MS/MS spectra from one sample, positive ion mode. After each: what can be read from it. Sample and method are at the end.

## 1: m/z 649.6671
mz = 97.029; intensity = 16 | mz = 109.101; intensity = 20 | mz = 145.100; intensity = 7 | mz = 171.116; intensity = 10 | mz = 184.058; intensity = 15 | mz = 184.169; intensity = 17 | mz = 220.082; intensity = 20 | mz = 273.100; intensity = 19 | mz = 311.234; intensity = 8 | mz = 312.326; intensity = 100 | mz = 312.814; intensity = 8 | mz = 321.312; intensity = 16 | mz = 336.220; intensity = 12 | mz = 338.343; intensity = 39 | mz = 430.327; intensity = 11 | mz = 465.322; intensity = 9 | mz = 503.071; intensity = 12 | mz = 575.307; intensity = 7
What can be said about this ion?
Tentative composition C42H85N2O2+. A better scan would help confirm this. RT = 320 s

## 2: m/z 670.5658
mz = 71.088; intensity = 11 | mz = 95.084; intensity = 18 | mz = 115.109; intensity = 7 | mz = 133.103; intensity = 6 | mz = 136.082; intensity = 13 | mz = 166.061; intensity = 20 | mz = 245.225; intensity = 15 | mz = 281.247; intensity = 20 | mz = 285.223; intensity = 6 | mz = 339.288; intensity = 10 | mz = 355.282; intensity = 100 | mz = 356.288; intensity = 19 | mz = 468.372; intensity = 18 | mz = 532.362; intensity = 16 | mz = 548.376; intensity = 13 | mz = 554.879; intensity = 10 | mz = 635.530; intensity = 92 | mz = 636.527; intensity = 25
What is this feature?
Tentative composition C39H76NO7+. A better scan would help confirm this. RT = 323 s

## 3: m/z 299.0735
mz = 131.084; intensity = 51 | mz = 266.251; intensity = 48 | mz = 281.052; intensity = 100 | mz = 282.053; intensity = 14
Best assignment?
Likely siloxane background ion. A better scan would help confirm this. RT = 325 s

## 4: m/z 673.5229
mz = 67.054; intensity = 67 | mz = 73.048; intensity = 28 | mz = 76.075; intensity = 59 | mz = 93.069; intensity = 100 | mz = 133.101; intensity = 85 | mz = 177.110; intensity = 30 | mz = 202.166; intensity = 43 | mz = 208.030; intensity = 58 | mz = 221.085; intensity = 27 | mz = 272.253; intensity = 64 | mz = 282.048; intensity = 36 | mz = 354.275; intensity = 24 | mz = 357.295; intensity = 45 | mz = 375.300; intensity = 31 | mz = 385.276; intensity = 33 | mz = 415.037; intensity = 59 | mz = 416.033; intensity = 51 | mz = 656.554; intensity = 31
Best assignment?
By mass alone: 133.101 C10H13+, 93.069 C7H9+, 76.075 C3H10NO+, 67.054 C5H7+. No confident formula. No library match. RT = 325 s

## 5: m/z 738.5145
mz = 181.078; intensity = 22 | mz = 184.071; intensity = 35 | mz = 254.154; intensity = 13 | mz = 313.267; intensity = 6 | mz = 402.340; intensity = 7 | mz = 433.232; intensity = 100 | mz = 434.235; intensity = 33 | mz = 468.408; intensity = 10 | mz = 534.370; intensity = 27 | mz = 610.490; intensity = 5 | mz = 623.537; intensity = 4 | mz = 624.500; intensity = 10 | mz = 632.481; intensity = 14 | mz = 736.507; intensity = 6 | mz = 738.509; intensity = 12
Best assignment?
Tentative composition C41H73NO8P+. RT = 327 s

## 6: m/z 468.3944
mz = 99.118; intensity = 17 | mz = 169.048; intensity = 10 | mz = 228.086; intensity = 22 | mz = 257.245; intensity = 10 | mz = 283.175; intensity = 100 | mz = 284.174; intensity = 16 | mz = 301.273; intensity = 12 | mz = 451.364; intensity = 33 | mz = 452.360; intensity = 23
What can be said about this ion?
Losses from the precursor: NH3 to 451.364. Tentative composition C24H54NO7+. RT = 328 s

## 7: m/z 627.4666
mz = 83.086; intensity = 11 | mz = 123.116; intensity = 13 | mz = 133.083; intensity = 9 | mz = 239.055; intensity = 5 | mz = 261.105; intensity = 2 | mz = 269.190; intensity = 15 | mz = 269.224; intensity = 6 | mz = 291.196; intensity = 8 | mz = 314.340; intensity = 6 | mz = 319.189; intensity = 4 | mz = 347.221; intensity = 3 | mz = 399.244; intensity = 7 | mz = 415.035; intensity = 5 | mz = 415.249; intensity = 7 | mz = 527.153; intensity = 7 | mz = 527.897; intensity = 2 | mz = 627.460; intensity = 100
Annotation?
Tentative composition C37H64NaO6+. A better scan would help confirm this. RT = 329 s

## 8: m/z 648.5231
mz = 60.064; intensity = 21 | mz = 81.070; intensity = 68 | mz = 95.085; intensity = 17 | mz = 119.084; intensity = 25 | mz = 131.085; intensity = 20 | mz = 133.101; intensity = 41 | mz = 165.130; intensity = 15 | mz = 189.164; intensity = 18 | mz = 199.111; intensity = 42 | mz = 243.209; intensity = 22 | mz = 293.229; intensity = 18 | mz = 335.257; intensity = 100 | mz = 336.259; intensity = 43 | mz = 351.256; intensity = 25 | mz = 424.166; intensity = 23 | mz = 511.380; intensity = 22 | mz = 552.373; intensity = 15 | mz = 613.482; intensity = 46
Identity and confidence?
Losses from the precursor: H2O + NH3 to 613.482. Peaks explained: 335.257 C21H35O3+, 81.070 C6H9+. Tentative composition C39H70NO6+. RT = 330 s

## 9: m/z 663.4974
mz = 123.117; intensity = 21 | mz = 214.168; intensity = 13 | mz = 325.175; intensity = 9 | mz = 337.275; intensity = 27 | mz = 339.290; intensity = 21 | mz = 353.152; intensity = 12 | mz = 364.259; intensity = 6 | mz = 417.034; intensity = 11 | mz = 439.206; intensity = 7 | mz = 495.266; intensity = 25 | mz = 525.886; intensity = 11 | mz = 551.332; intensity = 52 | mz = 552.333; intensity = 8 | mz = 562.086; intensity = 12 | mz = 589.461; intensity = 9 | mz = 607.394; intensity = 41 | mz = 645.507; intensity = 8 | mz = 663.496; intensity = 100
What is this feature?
Tentative composition C36H68N2NaO7+. This spectrum alone may not be enough to confirm it. RT = 330 s

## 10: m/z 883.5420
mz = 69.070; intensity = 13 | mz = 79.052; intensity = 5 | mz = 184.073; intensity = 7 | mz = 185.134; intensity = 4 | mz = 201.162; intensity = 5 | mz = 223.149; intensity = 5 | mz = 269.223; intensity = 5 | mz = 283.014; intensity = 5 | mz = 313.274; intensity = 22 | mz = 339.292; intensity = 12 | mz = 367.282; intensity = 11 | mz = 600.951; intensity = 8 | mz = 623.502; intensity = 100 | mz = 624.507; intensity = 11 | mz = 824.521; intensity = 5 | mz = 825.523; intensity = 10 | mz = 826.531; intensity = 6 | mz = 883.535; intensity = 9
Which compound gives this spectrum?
Assigned ions: 825.523 C45H78O11P+, 367.282 C22H39O4+, 313.274 C19H37O3+, 69.070 C5H9+. Ion C47H80O13P+, likely [M+H]+ of C47H79O13P; structure open. Likely class: Glycerophospholipids. RT = 332 s

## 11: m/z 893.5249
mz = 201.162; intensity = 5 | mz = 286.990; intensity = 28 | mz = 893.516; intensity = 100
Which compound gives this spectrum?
Ion C46H79NaO13P+, likely [M+Na]+ of C46H79O13P; structure open. A better scan would help confirm this. RT = 336 s

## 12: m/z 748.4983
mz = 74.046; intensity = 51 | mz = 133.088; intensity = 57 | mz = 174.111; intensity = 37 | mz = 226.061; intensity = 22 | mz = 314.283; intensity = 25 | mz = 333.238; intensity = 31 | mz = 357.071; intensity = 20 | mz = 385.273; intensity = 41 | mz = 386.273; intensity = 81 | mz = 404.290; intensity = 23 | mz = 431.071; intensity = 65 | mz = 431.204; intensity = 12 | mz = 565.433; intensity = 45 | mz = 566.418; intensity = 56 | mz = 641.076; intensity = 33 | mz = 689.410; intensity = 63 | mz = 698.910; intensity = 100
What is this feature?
Tentative composition C40H72NNaO8P+. Another ion of the same compound would help confirm this. RT = 336 s

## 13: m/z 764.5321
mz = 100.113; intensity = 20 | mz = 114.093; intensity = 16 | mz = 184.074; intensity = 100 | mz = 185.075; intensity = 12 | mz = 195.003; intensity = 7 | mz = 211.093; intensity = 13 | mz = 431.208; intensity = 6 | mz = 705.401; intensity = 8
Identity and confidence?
Ion formula C43H75NO8P+; adduct and structure open. Likely class: Glycerophospholipids. A better scan would help confirm this. RT = 338 s

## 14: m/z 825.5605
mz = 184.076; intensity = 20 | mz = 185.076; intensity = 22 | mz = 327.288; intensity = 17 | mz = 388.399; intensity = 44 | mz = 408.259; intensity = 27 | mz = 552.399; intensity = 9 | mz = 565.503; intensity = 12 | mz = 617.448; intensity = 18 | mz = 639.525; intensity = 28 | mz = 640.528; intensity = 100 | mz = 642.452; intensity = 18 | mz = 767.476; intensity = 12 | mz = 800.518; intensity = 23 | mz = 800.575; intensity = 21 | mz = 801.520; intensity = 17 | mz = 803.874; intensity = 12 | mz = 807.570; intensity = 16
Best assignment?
Tentative composition C46H79N2NaO7P+. Another ion of the same compound would help confirm this. RT = 342 s

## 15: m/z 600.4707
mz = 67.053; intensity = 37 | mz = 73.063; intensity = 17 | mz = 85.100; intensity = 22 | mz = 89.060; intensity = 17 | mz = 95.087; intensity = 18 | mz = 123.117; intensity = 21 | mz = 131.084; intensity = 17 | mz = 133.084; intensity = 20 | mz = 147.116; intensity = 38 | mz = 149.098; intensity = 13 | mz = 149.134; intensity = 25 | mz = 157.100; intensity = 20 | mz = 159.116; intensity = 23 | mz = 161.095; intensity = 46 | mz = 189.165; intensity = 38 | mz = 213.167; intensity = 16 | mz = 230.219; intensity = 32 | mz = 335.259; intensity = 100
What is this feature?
By mass alone: 147.116 C11H15+, 123.117 C9H15+, 89.060 C4H9O2+, 85.100 C6H13+, 67.053 C5H7+. Commonly read as 89.060 (polyethylene glycol unit), though other structures fit. No confident formula. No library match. RT = 346 s

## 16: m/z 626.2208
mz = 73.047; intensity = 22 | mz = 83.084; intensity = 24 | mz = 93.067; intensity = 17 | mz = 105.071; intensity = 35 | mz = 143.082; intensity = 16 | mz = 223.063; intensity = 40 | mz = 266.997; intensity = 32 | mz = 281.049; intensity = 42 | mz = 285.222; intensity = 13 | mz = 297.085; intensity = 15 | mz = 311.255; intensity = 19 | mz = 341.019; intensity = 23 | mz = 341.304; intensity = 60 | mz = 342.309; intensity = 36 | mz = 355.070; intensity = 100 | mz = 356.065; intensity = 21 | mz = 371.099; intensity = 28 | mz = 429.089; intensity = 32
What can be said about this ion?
By mass alone: 105.071 C8H9+, 83.084 C6H11+. No confident formula. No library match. RT = 350 s

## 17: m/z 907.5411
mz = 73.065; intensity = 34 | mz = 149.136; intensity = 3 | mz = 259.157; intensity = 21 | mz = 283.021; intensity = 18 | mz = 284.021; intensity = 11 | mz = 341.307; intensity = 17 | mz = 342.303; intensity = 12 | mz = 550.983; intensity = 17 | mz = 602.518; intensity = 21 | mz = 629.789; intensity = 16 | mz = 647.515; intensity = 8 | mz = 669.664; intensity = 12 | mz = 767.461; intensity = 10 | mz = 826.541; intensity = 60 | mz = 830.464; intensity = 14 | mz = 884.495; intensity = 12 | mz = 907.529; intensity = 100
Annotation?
Tentative composition C47H81NaO13P+. RT = 351 s

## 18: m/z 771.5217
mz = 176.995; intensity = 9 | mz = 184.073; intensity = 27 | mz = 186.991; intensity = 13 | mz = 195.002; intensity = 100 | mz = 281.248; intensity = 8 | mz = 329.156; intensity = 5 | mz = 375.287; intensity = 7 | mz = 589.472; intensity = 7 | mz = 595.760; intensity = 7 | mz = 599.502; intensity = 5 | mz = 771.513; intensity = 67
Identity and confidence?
Peaks explained: 329.156 C14H26NaO7+, 281.248 C18H33O2+, 195.002 C3H9NaO6P+. Tentative composition C40H77NaO10P+. RT = 353 s

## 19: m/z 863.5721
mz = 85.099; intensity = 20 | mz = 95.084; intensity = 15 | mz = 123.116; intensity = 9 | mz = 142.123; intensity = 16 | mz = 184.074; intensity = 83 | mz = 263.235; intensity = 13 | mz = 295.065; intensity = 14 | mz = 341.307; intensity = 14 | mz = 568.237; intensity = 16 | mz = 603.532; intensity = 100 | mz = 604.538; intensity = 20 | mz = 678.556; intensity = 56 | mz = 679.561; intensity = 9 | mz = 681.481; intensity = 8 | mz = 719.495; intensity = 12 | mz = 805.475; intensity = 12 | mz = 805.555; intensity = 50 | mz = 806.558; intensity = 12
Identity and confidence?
By mass alone: 142.123 C8H16NO+, 123.116 C9H15+. No confident formula. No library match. RT = 356 s

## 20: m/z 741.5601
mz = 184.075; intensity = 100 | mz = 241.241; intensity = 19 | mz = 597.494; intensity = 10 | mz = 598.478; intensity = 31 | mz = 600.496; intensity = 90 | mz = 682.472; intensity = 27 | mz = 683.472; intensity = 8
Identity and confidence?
Tentative composition C39H79N2NaO7P+. Another ion of the same compound would help confirm this. RT = 364 s

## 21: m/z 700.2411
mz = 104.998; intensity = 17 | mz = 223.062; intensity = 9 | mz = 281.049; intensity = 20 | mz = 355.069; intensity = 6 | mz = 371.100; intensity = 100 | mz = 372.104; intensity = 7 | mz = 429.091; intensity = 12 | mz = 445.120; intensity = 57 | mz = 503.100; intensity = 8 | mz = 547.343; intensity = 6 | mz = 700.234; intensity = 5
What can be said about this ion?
Likely siloxane background ion. RT = 367 s

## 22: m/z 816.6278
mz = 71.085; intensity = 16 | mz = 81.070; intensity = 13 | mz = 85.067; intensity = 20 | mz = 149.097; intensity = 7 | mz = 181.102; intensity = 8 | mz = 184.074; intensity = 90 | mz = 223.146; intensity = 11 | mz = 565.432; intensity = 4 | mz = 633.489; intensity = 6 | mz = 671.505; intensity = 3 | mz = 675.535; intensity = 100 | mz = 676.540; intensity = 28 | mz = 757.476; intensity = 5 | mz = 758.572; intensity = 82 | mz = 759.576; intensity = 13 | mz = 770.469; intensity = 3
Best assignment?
By mass alone: 81.070 C6H9+, 71.085 C5H11+. No confident formula. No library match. RT = 378 s

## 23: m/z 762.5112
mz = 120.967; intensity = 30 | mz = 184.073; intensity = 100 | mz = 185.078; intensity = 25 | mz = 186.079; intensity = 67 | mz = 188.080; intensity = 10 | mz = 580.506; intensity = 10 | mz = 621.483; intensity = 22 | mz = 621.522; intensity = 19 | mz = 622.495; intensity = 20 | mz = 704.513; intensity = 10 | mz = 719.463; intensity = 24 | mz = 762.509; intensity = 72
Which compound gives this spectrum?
Losses from the precursor: C2H8NO4P to 621.483. Tentative composition C41H74NNaO8P+. RT = 382 s

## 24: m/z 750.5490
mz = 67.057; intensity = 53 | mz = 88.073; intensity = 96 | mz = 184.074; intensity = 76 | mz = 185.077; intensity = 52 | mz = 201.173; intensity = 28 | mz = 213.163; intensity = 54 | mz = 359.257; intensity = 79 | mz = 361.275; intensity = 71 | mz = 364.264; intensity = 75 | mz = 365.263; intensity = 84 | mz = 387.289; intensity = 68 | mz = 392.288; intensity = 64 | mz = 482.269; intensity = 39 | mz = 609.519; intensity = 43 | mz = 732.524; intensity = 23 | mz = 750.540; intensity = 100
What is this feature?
Peaks explained: 359.257 C23H35O3+, 184.074 C5H15NO4P+. Ion formula C43H77NO7P+; adduct and structure open. Likely class: Glycerophospholipids. RT = 394 s

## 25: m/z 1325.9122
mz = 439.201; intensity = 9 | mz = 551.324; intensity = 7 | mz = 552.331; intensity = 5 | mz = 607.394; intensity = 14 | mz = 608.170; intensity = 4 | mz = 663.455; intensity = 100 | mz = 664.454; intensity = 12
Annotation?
Tentative composition C84H127O8P2+. Another ion of the same compound would help confirm this. Much of the strong signal is not assigned to this ion. RT = 395 s

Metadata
Acquired on: 6560 Q-TOF LC/MS
Study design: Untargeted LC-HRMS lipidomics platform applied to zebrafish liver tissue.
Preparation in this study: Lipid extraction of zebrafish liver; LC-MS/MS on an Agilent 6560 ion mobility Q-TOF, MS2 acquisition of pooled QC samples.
Run type: pooled QC
Title: Lipidomics of zebrafish liver tissues
Keywords: lipidomics
